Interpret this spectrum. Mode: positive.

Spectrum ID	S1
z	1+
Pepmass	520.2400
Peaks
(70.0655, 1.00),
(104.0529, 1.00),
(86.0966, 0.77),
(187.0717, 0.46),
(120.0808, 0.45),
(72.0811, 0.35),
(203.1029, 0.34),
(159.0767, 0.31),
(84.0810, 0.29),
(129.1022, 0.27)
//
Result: Tentative composition C24H34N5O8+. Another ion of the same compound would help confirm this. Confidence 0.55. Retention 156 s.
Peak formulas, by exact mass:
- 70.0655 C4H8N+
- 72.0811 C4H10N+
- 84.0810 C5H10N+
- 86.0966 C5H12N+
- 120.0808 C8H10N+
- 159.0767 C6H11N2O3+
- 187.0717 C7H11N2O4+
- 203.1029 C8H15N2O4+

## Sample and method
Organism: Mus musculus
MS platform: Q Exactive
This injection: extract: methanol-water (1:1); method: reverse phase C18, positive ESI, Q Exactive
Title: ABX 3D Mouse Plates 1-16
Keywords: 3DMouse
Accession: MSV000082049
